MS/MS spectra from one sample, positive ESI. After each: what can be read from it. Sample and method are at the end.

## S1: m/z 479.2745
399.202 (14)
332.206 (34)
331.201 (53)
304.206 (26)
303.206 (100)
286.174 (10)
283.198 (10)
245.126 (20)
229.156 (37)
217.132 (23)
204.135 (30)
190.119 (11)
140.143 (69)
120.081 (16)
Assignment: Fragments with one fitting formula: 140.143 C9H18N+. Observed at 6.1 min.

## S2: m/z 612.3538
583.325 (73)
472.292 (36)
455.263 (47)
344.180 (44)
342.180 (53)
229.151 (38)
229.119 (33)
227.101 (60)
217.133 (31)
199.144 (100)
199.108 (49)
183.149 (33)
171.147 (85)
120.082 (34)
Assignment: No annotation. Observed at 5.4 min.

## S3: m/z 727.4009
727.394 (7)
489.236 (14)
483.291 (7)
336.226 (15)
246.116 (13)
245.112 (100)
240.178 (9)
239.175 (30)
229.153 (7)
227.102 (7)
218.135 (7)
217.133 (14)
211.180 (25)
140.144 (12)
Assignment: Ion formula probably C37H55N6O9+. Confidence 0.64. Observed at 5.5 min.
Annotated peaks: 140.144 C9H18N+

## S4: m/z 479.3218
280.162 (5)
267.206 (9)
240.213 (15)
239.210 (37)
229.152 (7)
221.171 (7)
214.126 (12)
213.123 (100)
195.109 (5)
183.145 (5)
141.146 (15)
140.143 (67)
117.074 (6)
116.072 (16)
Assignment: C25H43N4O5+; most likely C25H42N4O5 as [M+H]+. No structure assigned. Confidence 0.79. Observed at 5.4 min.
Annotated peaks: 239.210 C14H27N2O+ | 213.123 C10H17N2O3+ | 195.109 C5H15N4O4+ | 140.143 C9H18N+ | 116.072 C5H10NO2+

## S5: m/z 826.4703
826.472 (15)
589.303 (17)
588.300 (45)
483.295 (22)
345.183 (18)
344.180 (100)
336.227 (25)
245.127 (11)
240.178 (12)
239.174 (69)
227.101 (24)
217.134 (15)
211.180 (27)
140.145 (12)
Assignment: C42H64N7O10+; most likely C42H63N7O10 as [M+H]+. No structure assigned. Likely class: Carboxylic acids and derivatives. Confidence 0.82. Observed at 5.9 min.
Annotated peaks: 826.472 C42H64N7O10+ precursor | 217.134 C13H17N2O+ | 211.180 C12H23N2O+ | 140.145 C9H18N+

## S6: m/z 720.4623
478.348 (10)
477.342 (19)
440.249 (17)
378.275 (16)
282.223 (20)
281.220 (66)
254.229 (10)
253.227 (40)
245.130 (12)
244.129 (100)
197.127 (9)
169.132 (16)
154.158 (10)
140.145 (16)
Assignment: Fragments with one fitting formula: 154.158 C10H20N+, 140.145 C9H18N+. Observed at 5.5 min.

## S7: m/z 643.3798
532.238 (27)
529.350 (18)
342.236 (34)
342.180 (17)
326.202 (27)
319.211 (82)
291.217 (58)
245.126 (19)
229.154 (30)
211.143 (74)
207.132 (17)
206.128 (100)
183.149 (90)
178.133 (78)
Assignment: C33H51N6O7+; most likely C33H50N6O7 as [M+H]+. No structure assigned. A better scan would help confirm this. Confidence 0.79. Observed at 5.3 min.
Annotated peaks: 342.236 C12H32N5O6+ | 245.126 C9H17N4O4+ | 229.154 C11H21N2O3+ | 206.128 C11H16N3O+ | 178.133 C10H16N3+

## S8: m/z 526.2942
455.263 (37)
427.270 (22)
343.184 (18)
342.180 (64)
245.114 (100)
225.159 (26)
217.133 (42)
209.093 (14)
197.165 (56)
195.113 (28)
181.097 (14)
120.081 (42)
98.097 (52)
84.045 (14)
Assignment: Fragments with one fitting formula: 98.097 C6H12N+, 84.045 C4H6NO+. Observed at 5.6 min.

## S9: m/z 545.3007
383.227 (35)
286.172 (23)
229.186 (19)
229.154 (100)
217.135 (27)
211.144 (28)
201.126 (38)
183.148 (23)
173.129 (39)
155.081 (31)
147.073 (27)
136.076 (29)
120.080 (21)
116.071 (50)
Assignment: Fragments with one fitting formula: 116.071 C5H10NO2+. Observed at 5.4 min.

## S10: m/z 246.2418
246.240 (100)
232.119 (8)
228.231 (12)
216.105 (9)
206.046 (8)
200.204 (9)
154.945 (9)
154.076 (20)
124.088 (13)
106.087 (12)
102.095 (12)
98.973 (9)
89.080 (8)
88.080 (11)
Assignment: Precursor loses H2O to 228.231. Fragments with one fitting formula: 106.087 C4H12NO2+. Observed at 5.7 min.

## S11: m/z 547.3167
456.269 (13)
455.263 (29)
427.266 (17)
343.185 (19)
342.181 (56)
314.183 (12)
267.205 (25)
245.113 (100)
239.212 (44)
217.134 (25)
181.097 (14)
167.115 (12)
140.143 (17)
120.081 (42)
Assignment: Fragments with one fitting formula: 140.143 C9H18N+. Observed at 6.2 min.

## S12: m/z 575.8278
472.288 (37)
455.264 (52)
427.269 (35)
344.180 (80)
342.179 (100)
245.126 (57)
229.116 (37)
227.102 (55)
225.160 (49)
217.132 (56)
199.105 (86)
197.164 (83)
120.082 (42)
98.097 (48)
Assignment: Fragments with one fitting formula: 98.097 C6H12N+. Observed at 5.7 min.

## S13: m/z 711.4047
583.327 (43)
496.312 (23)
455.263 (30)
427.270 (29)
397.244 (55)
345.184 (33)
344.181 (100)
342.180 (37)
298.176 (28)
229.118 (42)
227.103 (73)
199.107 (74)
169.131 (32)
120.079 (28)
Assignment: Unknown. Observed at 5.5 min.

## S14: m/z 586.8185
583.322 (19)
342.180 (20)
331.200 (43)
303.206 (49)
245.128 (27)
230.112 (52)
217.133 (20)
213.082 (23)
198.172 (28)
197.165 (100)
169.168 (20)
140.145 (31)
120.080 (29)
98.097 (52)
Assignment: Fragments with one fitting formula: 140.145 C9H18N+, 98.097 C6H12N+. Observed at 5.8 min.

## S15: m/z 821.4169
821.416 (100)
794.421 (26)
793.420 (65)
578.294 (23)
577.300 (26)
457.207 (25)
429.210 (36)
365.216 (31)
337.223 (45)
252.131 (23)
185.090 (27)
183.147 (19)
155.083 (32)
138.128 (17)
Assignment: C41H57N8O10+; most likely C41H56N8O10 as [M+H]+. No structure assigned. Confidence 0.74. Observed at 5.6 min.
Annotated peaks: 821.416 C41H57N8O10+ precursor | 252.131 C7H18N5O5+ | 155.083 C7H11N2O2+ | 138.128 C9H16N+

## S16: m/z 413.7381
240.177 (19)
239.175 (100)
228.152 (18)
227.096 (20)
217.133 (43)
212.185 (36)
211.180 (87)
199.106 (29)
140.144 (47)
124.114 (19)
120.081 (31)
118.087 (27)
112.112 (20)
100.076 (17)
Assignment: Fragments with one fitting formula: 140.144 C9H18N+, 124.114 C8H14N+, 118.087 C5H12NO2+, 112.112 C7H14N+. Observed at 5.9 min.

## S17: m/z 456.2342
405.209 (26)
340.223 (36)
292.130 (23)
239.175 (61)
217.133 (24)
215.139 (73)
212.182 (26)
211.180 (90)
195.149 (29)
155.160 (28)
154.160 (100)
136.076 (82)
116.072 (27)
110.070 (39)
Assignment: Fragments with one fitting formula: 154.160 C10H20N+, 116.072 C5H10NO2+. Candidate ion formulas, none certain: C21H34N3O8+ (84% of fragment height). Observed at 5.2 min.

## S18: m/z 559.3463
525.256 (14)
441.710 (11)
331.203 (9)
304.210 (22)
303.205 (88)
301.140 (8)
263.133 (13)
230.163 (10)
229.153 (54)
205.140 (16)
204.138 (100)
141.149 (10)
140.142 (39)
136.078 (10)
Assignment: Ion formula probably C30H47N4O6+. Confidence 0.51. Observed at 5.9 min.
Annotated peaks: 331.203 C19H27N2O3+ | 301.140 C13H21N2O6+ | 263.133 C9H19N4O5+ | 229.153 C11H21N2O3+ | 204.138 C13H18NO+ | 140.142 C9H18N+

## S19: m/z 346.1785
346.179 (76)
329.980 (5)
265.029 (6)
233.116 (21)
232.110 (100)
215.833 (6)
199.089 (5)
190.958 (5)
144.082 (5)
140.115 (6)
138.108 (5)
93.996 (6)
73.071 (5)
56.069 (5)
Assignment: Ion formula probably C23H24NO2+. A better scan would help confirm this. Confidence 0.73. Observed at 6.0 min.
Annotated peaks: 346.179 C23H24NO2+ precursor | 232.110 C17H14N+ | 144.082 C10H10N+

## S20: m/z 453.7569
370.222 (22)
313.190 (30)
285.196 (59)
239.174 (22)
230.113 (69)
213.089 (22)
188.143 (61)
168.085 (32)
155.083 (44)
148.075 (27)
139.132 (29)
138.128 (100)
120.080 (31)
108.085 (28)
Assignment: No annotation. Observed at 5.3 min.

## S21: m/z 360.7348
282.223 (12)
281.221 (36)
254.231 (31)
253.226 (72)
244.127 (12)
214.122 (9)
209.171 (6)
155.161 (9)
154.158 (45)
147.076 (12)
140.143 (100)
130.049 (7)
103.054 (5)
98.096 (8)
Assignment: Fragments with one fitting formula: 154.158 C10H20N+, 140.143 C9H18N+, 98.096 C6H12N+. Observed at 5.5 min.

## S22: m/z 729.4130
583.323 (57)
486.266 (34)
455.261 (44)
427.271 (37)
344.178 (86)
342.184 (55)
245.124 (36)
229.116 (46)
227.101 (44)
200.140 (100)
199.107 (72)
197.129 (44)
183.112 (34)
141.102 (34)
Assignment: Unknown. Observed at 5.7 min.

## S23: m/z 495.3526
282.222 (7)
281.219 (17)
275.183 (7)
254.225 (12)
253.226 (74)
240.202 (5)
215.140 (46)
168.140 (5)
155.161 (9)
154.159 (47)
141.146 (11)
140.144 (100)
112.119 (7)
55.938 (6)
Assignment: Fragments with one fitting formula: 154.159 C10H20N+, 140.144 C9H18N+. Observed at 6.1 min.

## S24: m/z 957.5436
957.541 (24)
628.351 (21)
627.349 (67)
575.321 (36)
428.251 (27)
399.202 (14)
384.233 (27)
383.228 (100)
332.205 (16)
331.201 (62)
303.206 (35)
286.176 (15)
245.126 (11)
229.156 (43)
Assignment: C51H73N8O10+; most likely C51H72N8O10 as [M+H]+. No structure assigned. Confidence 0.81. Observed at 6.2 min.
Annotated peaks: 957.541 C51H73N8O10+ precursor | 229.156 C11H21N2O3+

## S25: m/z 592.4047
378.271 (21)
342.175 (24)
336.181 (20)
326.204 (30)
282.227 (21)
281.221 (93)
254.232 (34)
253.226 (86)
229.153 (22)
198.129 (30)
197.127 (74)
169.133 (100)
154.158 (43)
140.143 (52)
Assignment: Fragments with one fitting formula: 154.158 C10H20N+, 140.143 C9H18N+. Observed at 6.1 min.

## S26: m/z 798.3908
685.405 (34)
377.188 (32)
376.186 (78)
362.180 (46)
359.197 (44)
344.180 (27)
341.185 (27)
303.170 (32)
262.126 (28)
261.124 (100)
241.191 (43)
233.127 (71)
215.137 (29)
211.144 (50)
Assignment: C40H56N5O12+; most likely C40H55N5O12 as [M+H]+. No structure assigned. A better scan would help confirm this. Confidence 0.74. Observed at 5.3 min.
Annotated peaks: 261.124 C14H17N2O3+ | 241.191 C13H25N2O2+ | 211.144 C11H19N2O2+

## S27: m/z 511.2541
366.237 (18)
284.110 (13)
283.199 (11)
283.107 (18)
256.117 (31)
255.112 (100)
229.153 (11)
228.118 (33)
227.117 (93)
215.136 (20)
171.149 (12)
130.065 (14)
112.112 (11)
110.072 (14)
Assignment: C27H35N4O6+; most likely C27H34N4O6 as [M+H]+. No structure assigned. A better scan would help confirm this. Confidence 0.85. Observed at 5.5 min.
Annotated peaks: 229.153 C11H21N2O3+ | 171.149 C9H19N2O+ | 130.065 C9H8N+ | 112.112 C7H14N+ | 110.072 C5H8N3+

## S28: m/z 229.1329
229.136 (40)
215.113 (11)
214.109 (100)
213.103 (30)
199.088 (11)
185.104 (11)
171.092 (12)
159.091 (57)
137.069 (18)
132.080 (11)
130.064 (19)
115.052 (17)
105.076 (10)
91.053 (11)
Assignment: Ion formula probably C14H17N2O+. Confidence 0.76. Observed at 5.7 min.
Ranked candidates for C14H16N2O [M+H]+: 0.31 7-methoxy-1,2,3,4-tetrahydroacridin-9-amine, COc1ccc2nc3c(c(N)c2c1)CCCC3 | 0.05 Aureusimine B, CC(C)c1ncc(Cc2ccccc2)[nH]c1=O | 0.03 CN(C)c1ccc(N=C2C=CC(=O)CC2)cc1 (in silico) | 0.61 something else
Annotated peaks: 229.136 C14H17N2O+ precursor | 213.103 C13H13N2O+ loss of CH4 | 199.088 C12H11N2O+ loss of C2H6 | 171.092 C11H11N2+ loss of C3H6O | 159.091 C10H11N2+ loss of C4H6O | 132.080 C9H10N+ loss of C5H7NO | 130.064 C9H8N+ loss of C5H9NO | 91.053 C7H7+

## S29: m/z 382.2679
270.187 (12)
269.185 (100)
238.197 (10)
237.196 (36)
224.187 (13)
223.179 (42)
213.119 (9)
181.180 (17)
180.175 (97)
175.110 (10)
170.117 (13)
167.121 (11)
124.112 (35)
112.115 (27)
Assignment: Candidate ion formulas, none certain: C20H36N3O4+ (72% of fragment height). Observed at 5.5 min.

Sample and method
Species: Staphylococcus aureus
Instrument: maxis
Preparation in this study: Untargeted reversed-phase C18 HRLC-MS/MS on a Bruker maxis instrument.
Medium: RPMI
Study: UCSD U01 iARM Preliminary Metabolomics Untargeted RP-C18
Keywords: UCSD U01
